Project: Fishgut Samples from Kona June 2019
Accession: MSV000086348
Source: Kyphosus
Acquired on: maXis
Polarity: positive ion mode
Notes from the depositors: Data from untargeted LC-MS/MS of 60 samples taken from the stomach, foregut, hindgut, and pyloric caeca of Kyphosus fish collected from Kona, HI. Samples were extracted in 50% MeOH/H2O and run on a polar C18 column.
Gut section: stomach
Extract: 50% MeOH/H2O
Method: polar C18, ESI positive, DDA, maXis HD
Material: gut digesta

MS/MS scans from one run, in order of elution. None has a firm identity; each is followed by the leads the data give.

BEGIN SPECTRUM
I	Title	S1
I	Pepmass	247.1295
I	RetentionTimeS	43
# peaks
(83.061 12.84)(C4H7N2+) (84.045 29.15)(C4H6NO+)
(85.028 5.78)(C4H5O2+) (86.097 100.00)(C5H12N+)
(113.036 11.50) (116.071 5.27)(C5H10NO2+)
(118.086 8.73)(C5H12NO2+) (121.066 16.44)
(129.104 5.40) (138.091 12.40)
(158.081 5.40)(C7H12NO3+ (loss of C3H7NO2)) (183.112 14.14)
(228.135 5.91)
END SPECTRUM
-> Ion C10H19N2O5+, likely [M+H]+ of C10H18N2O5; structure open. Likely class: Carboxylic acids and derivatives.
Possible structures for C10H18N2O5 [M+H]+ (probability): 0.07 beta-Aspartylleucine, CC(C)CC(NC(=O)CC(N)C(=O)O)C(=O)O; 0.04 Ile-Asp, CCC(C)C(N)C(=O)NC(CC(=O)O)C(=O)O; 0.03 Leu-Asp, CC(C)CC(N)C(=O)NC(CC(=O)O)C(=O)O; 0.86 none of these

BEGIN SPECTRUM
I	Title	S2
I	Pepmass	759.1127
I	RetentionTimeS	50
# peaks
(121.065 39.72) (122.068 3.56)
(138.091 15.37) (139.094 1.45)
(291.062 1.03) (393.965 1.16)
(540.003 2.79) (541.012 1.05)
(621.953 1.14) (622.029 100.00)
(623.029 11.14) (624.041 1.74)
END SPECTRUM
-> Low-mass fragments fit 138.091 C8H12NO+, 121.065 C8H9O+. Formula: undetermined. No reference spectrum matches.

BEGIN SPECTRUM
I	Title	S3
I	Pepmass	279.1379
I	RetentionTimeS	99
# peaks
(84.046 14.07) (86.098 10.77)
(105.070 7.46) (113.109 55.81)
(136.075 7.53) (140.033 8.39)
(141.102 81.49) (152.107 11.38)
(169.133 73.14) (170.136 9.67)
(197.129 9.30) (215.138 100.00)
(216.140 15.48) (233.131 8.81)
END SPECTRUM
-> Low-mass fragments fit 141.102 C7H13N2O+, 105.070 C8H9+. Formula: undetermined. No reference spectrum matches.

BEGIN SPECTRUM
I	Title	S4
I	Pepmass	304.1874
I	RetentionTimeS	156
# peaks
(84.081 7.18)(C5H10N+) (86.097 18.77)(C5H12N+)
(100.075 17.26) (101.072 24.44)(C4H9N2O+)
(110.067 6.16) (120.085 6.34)
(129.103 7.40)(C6H13N2O+) (132.102 44.90)(C6H14NO2+)
(133.106 9.81) (145.098 100.00)(C6H13N2O2+)
(157.133 6.11) (173.092 11.38)(C7H13N2O3+)
(203.142 13.28)(C12H17N3+•) (233.149 7.40)
END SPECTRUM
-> Ion C13H26N3O5+, likely [M+H]+ of C13H25N3O5; structure open.
Possible structures for C13H25N3O5 [M+H]+ (probability): 0.10 Thr-Ala-Leu, CC(C)CC(NC(=O)C(C)NC(=O)C(N)C(C)O)C(=O)O; 0.10 Thr-Ala-Ile, CCC(C)C(NC(=O)C(C)NC(=O)C(N)C(C)O)C(=O)O; 0.80 none of these

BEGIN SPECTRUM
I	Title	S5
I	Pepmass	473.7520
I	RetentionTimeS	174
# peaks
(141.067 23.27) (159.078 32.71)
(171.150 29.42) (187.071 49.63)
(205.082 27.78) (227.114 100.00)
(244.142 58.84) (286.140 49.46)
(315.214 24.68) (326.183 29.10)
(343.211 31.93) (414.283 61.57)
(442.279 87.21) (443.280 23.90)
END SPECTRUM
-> Low-mass fragments fit 171.150 C9H19N2O+, 141.067 C6H9N2O2+. Formula: undetermined. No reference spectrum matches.

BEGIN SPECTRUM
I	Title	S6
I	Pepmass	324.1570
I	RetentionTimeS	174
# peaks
(84.045 12.10)(C4H6NO+) (84.081 9.76)(C5H10N+)
(86.097 9.16)(C5H12N+) (112.086 8.21)
(120.081 100.00)(C8H10N+) (121.084 9.53)
(129.103 19.78)(C6H13N2O+) (131.083 15.84)(C5H11N2O2+)
(136.076 8.02)(C8H10NO+) (159.093 10.74)(C10H11N2+)
(166.087 48.68)(C9H12NO2+) (196.145 8.32)(C10H18N3O+)
(207.114 8.25)(C11H15N2O2+) (253.118 11.61)(C12H17N2O4+ (loss of C3H5NO))
END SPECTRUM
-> Likely Ala-Ser-Phe, CC(N)C(=O)NC(CO)C(=O)NC(Cc1ccccc1)C(=O)O or a close isomer (C15H21N3O5, [M+H]+).
Possible structures for C15H21N3O5 [M+H]+ (probability): 0.71 Ala-Ser-Phe, CC(N)C(=O)NC(CO)C(=O)NC(Cc1ccccc1)C(=O)O; 0.29 none of these

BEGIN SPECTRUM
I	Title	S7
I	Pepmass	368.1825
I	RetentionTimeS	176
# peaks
(84.079 11.21) (86.097 18.90)(C5H12N+)
(102.055 10.50)(C4H8NO2+) (120.082 21.72)(C8H10N+)
(129.102 30.81)(C6H13N2O+) (136.076 70.02)(C8H10NO+)
(159.113 36.67)(C7H15N2O2+) (165.055 38.96)(C9H9O3+)
(178.090 10.27) (182.082 100.00)(C9H12NO3+)
(183.085 10.50) (187.107 13.09)
(223.110 29.64) (269.114 33.33)(C12H17N2O5+ (loss of C5H9NO))
END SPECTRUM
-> Tentatively Val-Ser-Tyr, CC(C)C(N)C(=O)NC(CO)C(=O)NC(Cc1ccc(O)cc1)C(=O)O or a related isomer (C17H25N3O6, [M+H]+).
Possible structures for C17H25N3O6 [M+H]+ (probability): 0.67 Val-Ser-Tyr, CC(C)C(N)C(=O)NC(CO)C(=O)NC(Cc1ccc(O)cc1)C(=O)O; 0.07 Ser-Val-Tyr, CC(C)C(NC(=O)C(N)CO)C(=O)NC(Cc1ccc(O)cc1)C(=O)O; 0.26 none of these

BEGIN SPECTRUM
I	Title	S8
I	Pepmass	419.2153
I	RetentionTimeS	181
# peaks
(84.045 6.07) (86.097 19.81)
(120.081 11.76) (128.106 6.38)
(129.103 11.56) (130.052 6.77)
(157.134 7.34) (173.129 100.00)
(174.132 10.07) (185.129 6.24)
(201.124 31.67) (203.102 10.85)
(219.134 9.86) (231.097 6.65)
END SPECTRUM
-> Low-mass fragments fit 173.129 C8H17N2O2+, 157.134 C8H17N2O+, 129.103 C6H13N2O+, 120.081 C8H10N+, 86.097 C5H12N+, 84.045 C4H6NO+. Possible markers: 86.097 (leucine or isoleucine immonium). Formula: undetermined. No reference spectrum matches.

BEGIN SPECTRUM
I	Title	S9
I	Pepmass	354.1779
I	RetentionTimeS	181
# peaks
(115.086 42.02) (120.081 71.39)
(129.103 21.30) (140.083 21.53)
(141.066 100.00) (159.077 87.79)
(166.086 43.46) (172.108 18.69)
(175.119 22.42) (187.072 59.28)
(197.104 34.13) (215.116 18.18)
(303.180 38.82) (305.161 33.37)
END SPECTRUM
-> Low-mass fragments fit 172.108 C7H14N3O2+, 159.077 C6H11N2O3+, 141.066 C6H9N2O2+, 129.103 C6H13N2O+, 120.081 C8H10N+, 115.086 C5H11N2O+. Possible markers: 120.081 (phenylalanine immonium). Candidate ion formulas, none certain: C15H24N5O5+ (score 0.34, explains 79%). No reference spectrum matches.

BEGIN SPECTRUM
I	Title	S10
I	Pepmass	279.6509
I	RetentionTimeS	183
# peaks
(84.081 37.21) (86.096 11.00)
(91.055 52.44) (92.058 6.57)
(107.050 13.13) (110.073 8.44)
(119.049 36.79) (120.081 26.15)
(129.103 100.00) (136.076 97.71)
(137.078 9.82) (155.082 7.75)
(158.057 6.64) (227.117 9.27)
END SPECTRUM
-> Formula: undetermined. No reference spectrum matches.

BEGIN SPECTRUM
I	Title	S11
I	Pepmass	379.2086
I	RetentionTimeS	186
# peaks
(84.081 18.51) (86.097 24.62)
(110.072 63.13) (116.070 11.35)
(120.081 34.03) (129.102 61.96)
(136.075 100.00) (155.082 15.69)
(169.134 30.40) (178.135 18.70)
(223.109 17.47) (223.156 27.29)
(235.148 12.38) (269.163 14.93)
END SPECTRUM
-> Low-mass fragments fit 169.134 C9H17N2O+, 155.082 C7H11N2O2+, 129.102 C6H13N2O+, 120.081 C8H10N+, 110.072 C5H8N3+, 86.097 C5H12N+, 84.081 C5H10N+. Possible markers: 120.081 (phenylalanine immonium), 110.072 (histidine immonium), 86.097 (leucine or isoleucine immonium). Formula: undetermined. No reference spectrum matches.

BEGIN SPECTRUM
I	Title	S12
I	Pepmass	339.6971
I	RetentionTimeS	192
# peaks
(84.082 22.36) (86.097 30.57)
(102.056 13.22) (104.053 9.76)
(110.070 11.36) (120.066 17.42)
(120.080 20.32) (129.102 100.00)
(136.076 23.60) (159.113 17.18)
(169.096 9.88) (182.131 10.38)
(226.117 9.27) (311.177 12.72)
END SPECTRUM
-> Low-mass fragments fit 136.076 C8H10NO+, 129.102 C6H13N2O+, 120.066 C4H10NO3+, 86.097 C5H12N+. Possible markers: 136.076 (tyrosine immonium), 86.097 (leucine or isoleucine immonium). Formula: undetermined. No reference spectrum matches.

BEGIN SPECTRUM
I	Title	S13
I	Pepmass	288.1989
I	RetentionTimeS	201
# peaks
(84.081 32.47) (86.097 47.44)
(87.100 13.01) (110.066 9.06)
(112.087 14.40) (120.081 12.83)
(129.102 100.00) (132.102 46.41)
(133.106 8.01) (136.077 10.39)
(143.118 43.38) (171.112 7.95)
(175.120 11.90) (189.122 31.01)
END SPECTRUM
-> Low-mass fragments fit 132.102 C6H14NO2+, 86.097 C5H12N+, 84.081 C5H10N+. Possible markers: 86.097 (leucine or isoleucine immonium), 84.081 (lysine or pipecolate immonium). Formula: undetermined. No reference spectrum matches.

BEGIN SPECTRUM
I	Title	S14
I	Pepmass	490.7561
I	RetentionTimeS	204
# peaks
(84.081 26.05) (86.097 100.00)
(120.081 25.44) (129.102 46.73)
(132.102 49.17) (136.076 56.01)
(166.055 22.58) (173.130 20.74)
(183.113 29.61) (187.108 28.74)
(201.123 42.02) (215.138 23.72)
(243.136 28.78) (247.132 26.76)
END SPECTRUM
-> Low-mass fragments fit 136.076 C8H10NO+, 132.102 C6H14NO2+, 120.081 C8H10N+, 86.097 C5H12N+, 84.081 C5H10N+. Possible markers: 136.076 (tyrosine immonium), 120.081 (phenylalanine immonium), 84.081 (lysine or pipecolate immonium). Formula: undetermined. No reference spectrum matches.

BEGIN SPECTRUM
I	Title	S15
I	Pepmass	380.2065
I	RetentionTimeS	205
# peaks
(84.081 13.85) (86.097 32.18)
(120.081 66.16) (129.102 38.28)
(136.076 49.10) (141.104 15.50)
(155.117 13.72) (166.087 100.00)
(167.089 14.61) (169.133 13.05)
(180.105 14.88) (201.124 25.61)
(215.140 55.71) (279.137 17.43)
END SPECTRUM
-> Low-mass fragments fit 166.087 C9H12NO2+, 136.076 C8H10NO+, 129.102 C6H13N2O+, 120.081 C8H10N+, 84.081 C5H10N+. Possible markers: 136.076 (tyrosine immonium), 120.081 (phenylalanine immonium). Formula: undetermined. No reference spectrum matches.

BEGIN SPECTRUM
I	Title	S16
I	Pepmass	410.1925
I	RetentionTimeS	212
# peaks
(86.097 8.29)(C5H12N+) (120.081 13.90)(C8H10N+)
(129.103 6.20)(C6H13N2O+) (136.076 100.00)(C8H10NO+)
(137.079 7.57) (143.118 7.33)(C7H15N2O+)
(146.059 6.45) (166.087 21.90)(C9H12NO2+)
(171.113 11.21)(C8H15N2O2+) (201.123 6.28)
(233.093 9.44)(C12H13N2O3+) (249.123 5.26)
(251.103 28.27)(C12H15N2O4+) (252.108 6.19)
END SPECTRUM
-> Ion C19H28N3O7+, likely [M+H]+ of C19H27N3O7; structure open. Likely class: Polypeptides.
Possible structures for C19H27N3O7 [M+H]+ (probability): 0.10 Asp-Tyr-Ile, CCC(C)C(NC(=O)C(Cc1ccc(O)cc1)NC(=O)C(N)CC(=O)O)C(=O)O; 0.09 Asp-Tyr-Leu, CC(C)CC(NC(=O)C(Cc1ccc(O)cc1)NC(=O)C(N)CC(=O)O)C(=O)O; 0.81 none of these

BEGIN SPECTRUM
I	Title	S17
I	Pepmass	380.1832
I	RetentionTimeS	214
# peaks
(84.081 17.35)(C5H10N+) (86.097 33.15)(C5H12N+)
(110.070 22.79) (120.081 100.00)(C8H10N+)
(127.088 14.51)(C6H11N2O+) (129.102 32.74)(C6H13N2O+)
(136.076 57.32)(C8H10NO+) (166.087 79.59)(C9H12NO2+)
(169.098 19.08)(C8H13N2O2+) (175.087 17.71)(C10H11N2O+)
(187.108 24.96)(C8H15N2O3+) (201.070 17.71)(C16H9+)
(201.123 17.99)(C9H17N2O3+) (235.109 26.64)(C12H15N2O3+)
END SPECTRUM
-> Ion C18H26N3O6+, likely [M+H]+ of C18H25N3O6; structure open.
Possible structures for C18H25N3O6 [M+H]+ (probability): 0.18 Val-Asp-Phe, CC(C)C(N)C(=O)NC(CC(=O)O)C(=O)NC(Cc1ccccc1)C(=O)O; 0.82 none of these

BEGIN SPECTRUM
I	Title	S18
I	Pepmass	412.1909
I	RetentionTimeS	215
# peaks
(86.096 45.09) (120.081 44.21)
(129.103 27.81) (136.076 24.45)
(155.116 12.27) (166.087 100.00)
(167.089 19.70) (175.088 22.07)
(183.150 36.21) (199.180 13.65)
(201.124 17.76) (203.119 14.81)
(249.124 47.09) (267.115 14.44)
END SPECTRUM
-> Low-mass fragments fit 166.087 C9H12NO2+, 136.076 C8H10NO+, 129.103 C6H13N2O+, 120.081 C8H10N+, 86.096 C5H12N+. Possible markers: 136.076 (tyrosine immonium), 120.081 (phenylalanine immonium). Formula: undetermined. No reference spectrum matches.

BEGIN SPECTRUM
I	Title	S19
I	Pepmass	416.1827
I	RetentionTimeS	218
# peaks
(86.097 10.17)(C5H12N+) (119.050 7.42)(C8H7O+)
(120.081 23.23)(C8H10N+) (129.102 6.35)(C6H13N2O+)
(136.076 100.00)(C8H10NO+) (137.080 9.66)
(166.087 35.18)(C9H12NO2+) (173.126 3.49)
(178.087 13.88)(C10H12NO2+) (185.165 5.93)
(207.116 5.00) (219.134 4.49)(C9H19N2O4+)
(223.108 19.31)(C11H15N2O3+) (253.117 10.97)
END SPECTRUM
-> Tentatively Tyr-Ser-Phe, NC(Cc1ccc(O)cc1)C(=O)NC(CO)C(=O)NC(Cc1ccccc1)C(=O)O or a related isomer (C21H25N3O6, [M+H]+).
Possible structures for C21H25N3O6 [M+H]+ (probability): 0.70 Tyr-Ser-Phe, NC(Cc1ccc(O)cc1)C(=O)NC(CO)C(=O)NC(Cc1ccccc1)C(=O)O; 0.30 none of these

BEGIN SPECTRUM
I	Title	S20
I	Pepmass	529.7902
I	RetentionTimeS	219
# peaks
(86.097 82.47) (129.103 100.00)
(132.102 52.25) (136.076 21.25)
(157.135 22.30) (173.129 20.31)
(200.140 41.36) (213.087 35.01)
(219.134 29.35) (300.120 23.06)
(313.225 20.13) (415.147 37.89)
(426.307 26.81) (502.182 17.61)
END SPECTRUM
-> Low-mass fragments fit 173.129 C8H17N2O2+, 157.135 C8H17N2O+, 136.076 C8H10NO+, 132.102 C6H14NO2+, 129.103 C6H13N2O+, 86.097 C5H12N+. Possible markers: 136.076 (tyrosine immonium), 86.097 (leucine or isoleucine immonium). Formula: undetermined. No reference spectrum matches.

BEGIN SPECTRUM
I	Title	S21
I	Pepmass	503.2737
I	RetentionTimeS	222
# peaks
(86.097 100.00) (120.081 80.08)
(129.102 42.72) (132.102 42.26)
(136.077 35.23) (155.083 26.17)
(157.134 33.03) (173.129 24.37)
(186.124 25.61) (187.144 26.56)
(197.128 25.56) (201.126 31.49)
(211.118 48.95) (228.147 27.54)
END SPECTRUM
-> Low-mass fragments fit 173.129 C8H17N2O2+, 157.134 C8H17N2O+, 129.102 C6H13N2O+, 120.081 C8H10N+, 86.097 C5H12N+. Possible markers: 120.081 (phenylalanine immonium). Formula: undetermined. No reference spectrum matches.

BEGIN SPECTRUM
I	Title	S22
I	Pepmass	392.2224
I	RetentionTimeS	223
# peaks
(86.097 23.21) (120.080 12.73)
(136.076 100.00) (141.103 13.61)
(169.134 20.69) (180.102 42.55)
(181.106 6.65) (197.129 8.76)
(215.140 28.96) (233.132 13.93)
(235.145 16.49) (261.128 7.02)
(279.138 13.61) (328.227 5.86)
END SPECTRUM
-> Low-mass fragments fit 169.134 C9H17N2O+, 141.103 C7H13N2O+, 136.076 C8H10NO+, 86.097 C5H12N+. Possible markers: 136.076 (tyrosine immonium), 86.097 (leucine or isoleucine immonium). Candidate ion formulas, none certain: C17H34N3O5S+ (score 0.18, explains 81%). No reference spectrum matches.

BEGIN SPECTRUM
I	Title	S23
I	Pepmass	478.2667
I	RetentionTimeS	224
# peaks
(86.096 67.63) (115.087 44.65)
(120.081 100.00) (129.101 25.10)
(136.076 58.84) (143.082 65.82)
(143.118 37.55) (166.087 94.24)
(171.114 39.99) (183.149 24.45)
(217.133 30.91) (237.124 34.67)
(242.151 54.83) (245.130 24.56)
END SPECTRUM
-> Low-mass fragments fit 166.087 C9H12NO2+, 143.118 C7H15N2O+, 143.082 C6H11N2O2+, 136.076 C8H10NO+, 120.081 C8H10N+, 115.087 C5H11N2O+, 86.096 C5H12N+. Possible markers: 136.076 (tyrosine immonium), 120.081 (phenylalanine immonium). Formula: undetermined. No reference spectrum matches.

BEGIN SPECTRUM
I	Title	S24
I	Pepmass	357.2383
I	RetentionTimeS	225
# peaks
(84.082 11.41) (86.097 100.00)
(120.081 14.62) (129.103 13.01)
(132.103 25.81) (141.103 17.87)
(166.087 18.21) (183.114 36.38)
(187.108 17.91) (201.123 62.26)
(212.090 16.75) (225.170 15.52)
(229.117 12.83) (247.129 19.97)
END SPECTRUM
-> Low-mass fragments fit 166.087 C9H12NO2+, 141.103 C7H13N2O+, 129.103 C6H13N2O+, 120.081 C8H10N+, 86.097 C5H12N+, 84.082 C5H10N+. Possible markers: 86.097 (leucine or isoleucine immonium). Formula: undetermined. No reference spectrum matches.

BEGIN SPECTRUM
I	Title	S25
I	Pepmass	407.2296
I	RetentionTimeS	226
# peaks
(84.044 19.48)(C4H6NO+) (86.097 99.12)(C5H12N+)
(120.081 74.32)(C8H10N+) (129.066 22.38)(C5H9N2O2+)
(131.118 51.66)(C6H15N2O+) (136.077 16.26)(C8H10NO+)
(166.087 100.00)(C9H12NO2+) (196.146 27.34)
(197.130 20.42)(C10H17N2O2+) (208.097 19.96)(C11H14NO3+)
(214.154 16.04) (231.114 42.60)(C13H15N2O2+)
(276.134 73.34)(C14H18N3O3+) (277.120 30.76)(C14H17N2O4+)
END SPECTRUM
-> Ion C20H31N4O5+, likely [M+H]+ of C20H30N4O5; structure open.
Possible structures for C20H30N4O5 [M+H]+ (probability): 0.07 Leu-Gln-Phe, CC(C)CC(N)C(=O)NC(CCC(N)=O)C(=O)NC(Cc1ccccc1)C(=O)O; 0.07 Ile-Gln-Phe, CCC(C)C(N)C(=O)NC(CCC(N)=O)C(=O)NC(Cc1ccccc1)C(=O)O; 0.86 none of these

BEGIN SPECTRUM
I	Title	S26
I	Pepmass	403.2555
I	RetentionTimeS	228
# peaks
(86.097 26.90)(C5H12N+) (101.072 8.01)(C4H9N2O+)
(120.081 10.74)(C8H10N+) (131.119 5.76)(C6H15N2O+)
(132.103 15.10)(C6H14NO2+) (142.123 10.53)(C8H16NO+)
(143.118 22.52)(C7H15N2O+) (166.086 7.86)(C9H12NO2+)
(173.129 26.90)(C8H17N2O2+) (187.144 100.00)(C9H19N2O2+)
(188.147 12.38) (189.124 6.95)(C8H17N2O3+)
(201.122 6.99) (215.139 8.36)(C10H19N2O3+)
END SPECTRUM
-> Ion C18H35N4O6+, likely [M+H]+ of C18H34N4O6; structure open.

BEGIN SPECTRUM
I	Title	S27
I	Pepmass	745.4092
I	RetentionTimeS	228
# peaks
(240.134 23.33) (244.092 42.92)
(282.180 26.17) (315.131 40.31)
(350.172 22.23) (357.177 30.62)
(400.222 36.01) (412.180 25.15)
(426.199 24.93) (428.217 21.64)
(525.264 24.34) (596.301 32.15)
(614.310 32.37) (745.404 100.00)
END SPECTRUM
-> Formula: undetermined. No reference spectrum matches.

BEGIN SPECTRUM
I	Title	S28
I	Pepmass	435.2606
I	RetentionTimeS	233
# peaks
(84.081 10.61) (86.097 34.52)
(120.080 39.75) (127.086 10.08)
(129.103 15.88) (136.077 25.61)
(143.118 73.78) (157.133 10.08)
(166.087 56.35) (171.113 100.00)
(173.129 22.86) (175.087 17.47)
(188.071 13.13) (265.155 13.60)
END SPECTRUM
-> Low-mass fragments fit 173.129 C8H17N2O2+, 171.113 C8H15N2O2+, 166.087 C9H12NO2+, 143.118 C7H15N2O+, 86.097 C5H12N+, 84.081 C5H10N+. Formula: undetermined. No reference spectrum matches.

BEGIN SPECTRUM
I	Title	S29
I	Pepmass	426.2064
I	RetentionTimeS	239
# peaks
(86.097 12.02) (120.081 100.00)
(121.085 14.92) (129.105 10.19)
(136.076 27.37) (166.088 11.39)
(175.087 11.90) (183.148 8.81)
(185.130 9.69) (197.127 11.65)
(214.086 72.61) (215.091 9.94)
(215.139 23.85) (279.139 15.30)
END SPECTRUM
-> Low-mass fragments fit 136.076 C8H10NO+, 120.081 C8H10N+, 86.097 C5H12N+. Possible markers: 136.076 (tyrosine immonium), 120.081 (phenylalanine immonium). Formula: undetermined. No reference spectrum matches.
